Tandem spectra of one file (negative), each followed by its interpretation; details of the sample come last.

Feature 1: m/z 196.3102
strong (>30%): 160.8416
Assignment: Likely inorganic or metal-containing ion. Retention time: 8.0 min. Energy setting: 35.

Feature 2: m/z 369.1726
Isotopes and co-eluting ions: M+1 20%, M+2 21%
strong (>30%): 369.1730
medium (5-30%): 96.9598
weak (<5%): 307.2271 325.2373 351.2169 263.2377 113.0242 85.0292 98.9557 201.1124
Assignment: [M-H]- of C19H30O5S; best candidate, uncertain: epiandrosterone sulfate, CC12CCC3C(CCC4CC(OS(=O)(=O)O)CCC43C)C1CCC2=O. Class: Steroids and steroid derivatives. This scan alone may not settle the call. Retention time: 8.0 min. Energy setting: 35.
Fragment ions: 369.1730: precursor; 201.1124: C10H17O4-; 113.0242: C5H5O3-; 96.9598: HO4S-; 85.0292: C4H5O2-
Structure candidates for C19H30O5S [M-H]-, most likely first: epiandrosterone sulfate, CC12CCC3C(CCC4CC(OS(=O)(=O)O)CCC43C)C1CCC2=O, p=55%; 4-androsten-3beta,17beta-diol 17-sulfate, CC12CCC(O)C=C1CCC1C2CCC2(C)C(OS(=O)(=O)O)CCC12, p=13%; none of these, p=32%

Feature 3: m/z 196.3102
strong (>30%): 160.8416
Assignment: Likely inorganic or metal-containing ion. Retention time: 8.0 min. Energy setting: 35.

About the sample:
Mass spectrometer: Thermo Orbitrap Exploris 480
Run details: run type: pooled QC; material: Urine; chromatography: Reversed phase; ACQUITY UPLC HSS C18 (100 x 2.1mm,1.8um); sample source: Solvent Mixture
Title: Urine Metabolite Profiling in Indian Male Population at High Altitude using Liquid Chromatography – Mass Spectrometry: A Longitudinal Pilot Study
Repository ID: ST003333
